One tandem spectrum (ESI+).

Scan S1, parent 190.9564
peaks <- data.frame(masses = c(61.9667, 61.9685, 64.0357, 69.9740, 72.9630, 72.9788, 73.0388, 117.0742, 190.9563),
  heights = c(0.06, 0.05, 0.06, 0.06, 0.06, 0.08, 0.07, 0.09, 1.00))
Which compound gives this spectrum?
Reads as inorganic or metal-containing ion. Retention time: 832 s. CE 35.

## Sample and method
Instrument: Q Exactive
This injection: material: marine particulate matter on filter; treatment: 13C7,15N-labelled homarine; time: 0 hours; dose: 90 nM; latitude and longitude as deposited: 48.15 N, 123.01 W; setting: Puget Sound seawater, 8 m depth, summer; method: HILIC positive mode DDA
Title: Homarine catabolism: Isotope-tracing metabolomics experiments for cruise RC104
